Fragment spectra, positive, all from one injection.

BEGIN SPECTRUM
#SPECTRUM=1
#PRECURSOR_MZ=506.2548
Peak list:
105.0695 = 17 <C8H9+>
249.1111 = 14 <C14H17O4+>
365.2656 = 5
369.1686 = 11 <C22H25O5+>
383.1499 = 5 <C22H23O6+>
489.2260 = 100 <C30H33O6+>
506.2601 = 32
END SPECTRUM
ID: Best ion formula, uncertain: C30H36NO6+. Confidence 0.57. Eluted at 1.5 min.

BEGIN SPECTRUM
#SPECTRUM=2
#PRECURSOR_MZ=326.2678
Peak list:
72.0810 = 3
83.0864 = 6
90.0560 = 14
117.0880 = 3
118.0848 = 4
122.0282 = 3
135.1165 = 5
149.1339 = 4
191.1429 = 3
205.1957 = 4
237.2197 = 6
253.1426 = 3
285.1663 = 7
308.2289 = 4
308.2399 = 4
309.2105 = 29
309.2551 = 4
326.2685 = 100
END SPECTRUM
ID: By mass alone: 135.1165 C10H15+, 90.0560 C3H8NO2+, 83.0864 C6H11+, 72.0810 C4H10N+. Eluted at 0.9 min.

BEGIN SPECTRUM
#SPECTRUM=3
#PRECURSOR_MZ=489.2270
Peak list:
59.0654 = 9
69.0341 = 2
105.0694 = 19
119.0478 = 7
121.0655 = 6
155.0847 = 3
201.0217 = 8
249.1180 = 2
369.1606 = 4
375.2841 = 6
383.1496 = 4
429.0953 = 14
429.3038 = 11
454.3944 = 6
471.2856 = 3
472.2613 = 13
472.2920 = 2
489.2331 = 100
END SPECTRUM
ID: By mass alone: 121.0655 C8H9O+, 105.0694 C8H9+, 69.0341 C4H5O+. Eluted at 1.5 min.

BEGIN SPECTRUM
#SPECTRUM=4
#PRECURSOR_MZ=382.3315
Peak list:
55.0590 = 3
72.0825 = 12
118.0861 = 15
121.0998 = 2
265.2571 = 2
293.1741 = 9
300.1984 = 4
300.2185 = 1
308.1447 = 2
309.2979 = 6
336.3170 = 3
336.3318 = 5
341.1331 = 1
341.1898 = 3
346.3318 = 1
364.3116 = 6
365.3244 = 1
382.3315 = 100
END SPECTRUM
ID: Likely formula C23H43NO3 ([M+H]+, ion C23H44NO3+). Eluted at 1.7 min.

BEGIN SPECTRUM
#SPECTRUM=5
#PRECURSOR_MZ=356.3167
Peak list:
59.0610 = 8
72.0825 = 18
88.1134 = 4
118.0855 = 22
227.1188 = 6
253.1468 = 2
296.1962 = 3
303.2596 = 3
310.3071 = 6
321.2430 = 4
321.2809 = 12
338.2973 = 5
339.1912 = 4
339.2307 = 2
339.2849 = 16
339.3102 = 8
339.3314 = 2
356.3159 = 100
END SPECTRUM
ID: Precursor loses H2O + NH3 to 321.2809. By mass alone: 118.0855 C5H12NO2+, 59.0610 C2H7N2+. Eluted at 1.5 min.

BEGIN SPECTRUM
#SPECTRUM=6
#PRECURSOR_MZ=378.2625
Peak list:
83.0860 = 9 <C6H11+>
97.0670 = 4
100.1120 = 100 <C6H14N+>
256.9510 = 7
257.9736 = 6
277.2016 = 39 <C17H27NO2+•>
279.0941 = 5
297.0123 = 4
317.1874 = 6
318.1801 = 48
318.2232 = 12
337.2111 = 9
337.2689 = 10
341.0480 = 9
361.2872 = 12
378.2633 = 82 <precursor>
END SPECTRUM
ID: Likely formula C22H35NO4 ([M+H]+, ion C22H36NO4+). This scan alone may not settle the call. Confidence 0.82. Eluted at 1.5 min.

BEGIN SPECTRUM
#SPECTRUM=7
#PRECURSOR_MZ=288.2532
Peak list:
81.0719 = 2
88.0736 = 3
106.0868 = 6 <C4H12NO2+>
116.0708 = 9 <C5H10NO2+>
133.0949 = 2
151.1073 = 2
153.1270 = 2 <C10H17O+>
175.1454 = 2
191.1868 = 4
217.1955 = 2 <C16H25+>
227.2092 = 2
239.1961 = 2
253.2153 = 11 <C16H29O2+>
270.2491 = 6
271.2097 = 2
271.2272 = 14 <C16H31O3+>
271.2722 = 2
288.2518 = 100 <precursor>
END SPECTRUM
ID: Likely formula C16H33NO3 ([M+H]+, ion C16H34NO3+). Confidence 0.74. Eluted at 0.9 min.
Ranked candidates: 8-Oxohexadecanoic acid, CCCCCCCCC(=O)CCCCCCC(=O)O as [M+NH4]+ 0.07 | Lauryl diethanolamide, CCCCCCCCCCCC(=O)N(CCO)CCO as [M+H]+ 0.03 | 11-Oxohexadecanoic acid, CCCCCC(=O)CCCCCCCCCC(=O)O as [M+NH4]+ 0.03 | something else 0.87

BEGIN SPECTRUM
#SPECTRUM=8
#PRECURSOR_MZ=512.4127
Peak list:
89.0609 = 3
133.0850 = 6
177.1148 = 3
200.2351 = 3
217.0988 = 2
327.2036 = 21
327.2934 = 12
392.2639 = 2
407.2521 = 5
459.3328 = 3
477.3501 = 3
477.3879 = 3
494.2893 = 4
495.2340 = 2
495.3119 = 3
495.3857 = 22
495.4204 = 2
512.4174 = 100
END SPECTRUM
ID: Precursor loses NH3 to 495.3857. By mass alone: 89.0609 C4H9O2+. Eluted at 1.5 min.

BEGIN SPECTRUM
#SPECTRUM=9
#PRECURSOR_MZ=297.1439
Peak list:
114.8905 = 1
123.0790 = 2
138.9392 = 2
149.0222 = 20 <C8H5O3+>
150.0271 = 20
168.0712 = 1
181.0834 = 1
205.0870 = 3 <C12H13O3+>
206.0872 = 7
209.0864 = 2
223.0263 = 5
251.0190 = 1
261.2142 = 2
261.9370 = 2
279.1913 = 3
279.2325 = 2
280.1654 = 8
297.1466 = 100 <precursor>
END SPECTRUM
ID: Best ion formula, uncertain: C14H21N2O5+. The call may need more than this one scan. Confidence 0.57. Eluted at 0.5 min.

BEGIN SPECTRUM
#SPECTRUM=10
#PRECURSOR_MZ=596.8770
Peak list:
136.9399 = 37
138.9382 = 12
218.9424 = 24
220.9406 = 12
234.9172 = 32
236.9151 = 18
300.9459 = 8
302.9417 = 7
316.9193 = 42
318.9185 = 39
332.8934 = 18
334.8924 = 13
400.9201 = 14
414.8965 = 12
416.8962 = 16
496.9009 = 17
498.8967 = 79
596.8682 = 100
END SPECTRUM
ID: Likely inorganic or metal-containing ion. Confidence 0.80. Eluted at 0.4 min.

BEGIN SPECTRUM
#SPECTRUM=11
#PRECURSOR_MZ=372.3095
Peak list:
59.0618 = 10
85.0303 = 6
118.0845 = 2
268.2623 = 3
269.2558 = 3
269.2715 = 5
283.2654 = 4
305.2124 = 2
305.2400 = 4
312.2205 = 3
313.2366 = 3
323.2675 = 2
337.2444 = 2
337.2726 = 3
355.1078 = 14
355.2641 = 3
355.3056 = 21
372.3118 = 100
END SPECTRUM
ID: Best ion formula, uncertain: C21H42NO4+. Another ion of the same compound would help confirm this. Eluted at 1.1 min.

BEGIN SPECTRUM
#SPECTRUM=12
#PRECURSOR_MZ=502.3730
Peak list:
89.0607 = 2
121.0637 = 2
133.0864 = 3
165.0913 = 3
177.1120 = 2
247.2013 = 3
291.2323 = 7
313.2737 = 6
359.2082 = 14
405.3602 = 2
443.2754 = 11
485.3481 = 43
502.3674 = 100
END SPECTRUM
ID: Precursor loses NH3 to 485.3481. By mass alone: 133.0864 C6H13O3+. Eluted at 1.6 min.

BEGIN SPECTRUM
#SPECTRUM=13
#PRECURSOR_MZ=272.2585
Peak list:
87.0439 = 8 <C4H7O2+>
212.2367 = 42 <C14H30N+>
230.2497 = 4
236.2409 = 2
237.1527 = 3
254.2453 = 17
255.2329 = 4 <C16H31O2+>
272.2569 = 100 <precursor>
END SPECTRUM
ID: Best ion formula, uncertain: C16H34NO2+. The call may need more than this one scan. Confidence 0.65. Eluted at 1.3 min.

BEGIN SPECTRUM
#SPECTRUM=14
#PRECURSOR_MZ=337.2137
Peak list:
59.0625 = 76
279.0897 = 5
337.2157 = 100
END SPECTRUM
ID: Best ion formula, uncertain: C18H34KO3+. Another ion of the same compound would help confirm this. Eluted at 1.0 min.

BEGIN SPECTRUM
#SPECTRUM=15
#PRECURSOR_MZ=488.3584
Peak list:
89.0589 = 3
133.0852 = 4
147.0760 = 2
191.1135 = 2
195.1231 = 7 <C8H19O5+>
233.2001 = 3
274.2863 = 4
277.2107 = 5
277.2237 = 4
359.2080 = 10 <C18H31O7+>
391.3364 = 9
391.3499 = 10
408.3675 = 13
427.3020 = 2
453.3676 = 3
471.3323 = 43 <C26H47O7+>
488.3600 = 100 <precursor>
END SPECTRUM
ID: Best ion formula, uncertain: C26H50NO7+. The call may need more than this one scan. Confidence 0.69. Eluted at 1.3 min.
Ranked candidates for C26H46O7 [M+NH4]+: CC(C)(C)CC(C)(C)c1ccc(OCCOCCOCCOCCOCCOCCO)cc1 0.44 | something else 0.56

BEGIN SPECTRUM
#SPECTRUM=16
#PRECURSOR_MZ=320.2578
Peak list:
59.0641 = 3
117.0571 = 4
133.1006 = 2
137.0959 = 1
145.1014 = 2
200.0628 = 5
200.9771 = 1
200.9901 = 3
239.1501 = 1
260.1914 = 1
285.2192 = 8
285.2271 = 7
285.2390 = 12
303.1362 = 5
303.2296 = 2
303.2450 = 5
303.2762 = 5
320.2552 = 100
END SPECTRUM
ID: Precursor loses NH3 to 303.2296, H2O + NH3 to 285.2192. By mass alone: 145.1014 C11H13+, 133.1006 C10H13+. Eluted at 1.5 min.

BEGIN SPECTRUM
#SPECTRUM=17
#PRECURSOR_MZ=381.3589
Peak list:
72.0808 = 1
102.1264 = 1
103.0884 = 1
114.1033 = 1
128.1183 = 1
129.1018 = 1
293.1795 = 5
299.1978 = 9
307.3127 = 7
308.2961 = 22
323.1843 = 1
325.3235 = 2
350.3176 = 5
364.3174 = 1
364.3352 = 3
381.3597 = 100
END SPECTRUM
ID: Precursor loses CH5N to 350.3176. By mass alone: 72.0808 C4H10N+. Eluted at 1.6 min.

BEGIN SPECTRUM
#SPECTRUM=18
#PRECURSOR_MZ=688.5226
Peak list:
89.0605 = 1 <C4H9O2+>
133.0851 = 2 <C6H13O3+>
177.1121 = 2 <C8H17O4+>
459.2762 = 1
503.3086 = 4 <C22H47O12+>
505.3369 = 1
544.3277 = 1
570.3779 = 1
628.3256 = 1
628.4173 = 1
629.3144 = 1
629.3391 = 1
629.3701 = 3
629.4042 = 2
630.4044 = 2
653.4400 = 1
671.4927 = 11 <C34H71O12+>
688.5240 = 100 <precursor>
END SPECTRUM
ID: Best ion formula, uncertain: C34H74NO12+. Confidence 0.59. Eluted at 1.6 min.
Ranked candidates for C34H70O12 [M+NH4]+: CCCCCCCCCCCCOCCOCCOCCOCCOCCOCCOCCOCCOCCOCCOCCO 0.23 | CCCCCCCCCOCCOCCOCCOCCOCCOCCOCCOCCOCCOCCOCCOCCC 0.04 | something else 0.73

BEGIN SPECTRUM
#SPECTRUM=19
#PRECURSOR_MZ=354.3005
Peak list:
55.0560 = 1
59.0623 = 2
72.0824 = 14
81.0715 = 2
88.1128 = 15 <C5H14N+>
95.0852 = 1 <C7H11+>
103.0730 = 1
118.0856 = 20 <C5H12NO2+>
219.2154 = 1
237.2171 = 1
253.1636 = 2
308.2982 = 7
313.2159 = 2
336.2407 = 4
336.2853 = 4
337.1884 = 1
354.2997 = 100 <precursor>
END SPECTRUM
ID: Likely formula C21H39NO3 ([M+H]+, ion C21H40NO3+). Class: Carboxylic acids and derivatives. Confidence 0.85. Eluted at 1.1 min.

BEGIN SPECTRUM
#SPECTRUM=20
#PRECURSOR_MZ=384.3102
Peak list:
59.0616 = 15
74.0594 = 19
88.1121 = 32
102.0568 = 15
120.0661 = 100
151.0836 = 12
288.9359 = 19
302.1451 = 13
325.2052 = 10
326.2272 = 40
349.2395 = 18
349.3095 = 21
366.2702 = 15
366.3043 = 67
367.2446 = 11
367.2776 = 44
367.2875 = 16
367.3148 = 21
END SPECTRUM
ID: Ion formula C22H42NO4+; adduct and structure open. Eluted at 1.4 min.

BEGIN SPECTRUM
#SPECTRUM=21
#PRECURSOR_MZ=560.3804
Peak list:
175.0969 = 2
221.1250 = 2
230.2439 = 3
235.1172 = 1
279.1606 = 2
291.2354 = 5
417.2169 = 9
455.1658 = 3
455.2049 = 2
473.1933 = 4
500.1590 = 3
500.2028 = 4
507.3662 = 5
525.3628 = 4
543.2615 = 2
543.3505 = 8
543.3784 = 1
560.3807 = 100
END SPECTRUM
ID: Precursor loses NH3 to 543.3505. Eluted at 0.9 min.

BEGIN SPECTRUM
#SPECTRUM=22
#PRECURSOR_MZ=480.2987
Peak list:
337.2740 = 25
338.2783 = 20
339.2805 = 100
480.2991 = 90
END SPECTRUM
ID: Precursor loses C2H8NO4P to 339.2805. Eluted at 1.4 min.

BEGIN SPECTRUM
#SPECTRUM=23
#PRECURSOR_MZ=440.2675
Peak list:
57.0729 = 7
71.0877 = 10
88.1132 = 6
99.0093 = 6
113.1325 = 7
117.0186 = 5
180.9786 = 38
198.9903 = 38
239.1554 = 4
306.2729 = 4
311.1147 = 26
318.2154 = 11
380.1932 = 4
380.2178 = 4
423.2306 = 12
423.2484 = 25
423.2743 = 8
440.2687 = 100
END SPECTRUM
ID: Best ion formula, uncertain: C20H42NO7S+. This scan alone may not settle the call. Eluted at 0.8 min.

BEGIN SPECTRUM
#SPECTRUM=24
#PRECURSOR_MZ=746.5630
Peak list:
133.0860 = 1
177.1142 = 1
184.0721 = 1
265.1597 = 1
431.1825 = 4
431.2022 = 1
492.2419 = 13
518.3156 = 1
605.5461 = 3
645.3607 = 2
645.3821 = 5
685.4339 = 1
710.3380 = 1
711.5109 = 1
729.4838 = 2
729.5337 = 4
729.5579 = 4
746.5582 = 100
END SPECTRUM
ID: Precursor loses NH3 to 729.5337, C2H8NO4P to 605.5461. Eluted at 1.6 min.

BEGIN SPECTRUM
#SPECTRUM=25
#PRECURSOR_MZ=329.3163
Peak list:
98.9845 = 9
171.0847 = 6
174.9941 = 7
187.1132 = 37
213.1316 = 6
253.0061 = 6
268.2644 = 100 <C17H34NO+>
269.1859 = 15
329.3166 = 60 <precursor>
END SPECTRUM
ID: Best ion formula, uncertain: C19H41N2O2+. Confidence 0.54. Eluted at 1.4 min.
Ranked candidates for C19H40N2O2 [M+H]+: N,N-dimethyl-3-(tetradecanoylamino)propan-1-amine oxide, CCCCCCCCCCCCCC(=O)NCCC[N+](C)(C)[O-] 0.21 | something else 0.79

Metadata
Sample origin: Aedes albopictus
Sample metadata: material: eggs; treatment: long day photoperiod (16h light:8h dark), non-diapause; time: 11 days post-oviposition; method: QTOF positive mode
Project: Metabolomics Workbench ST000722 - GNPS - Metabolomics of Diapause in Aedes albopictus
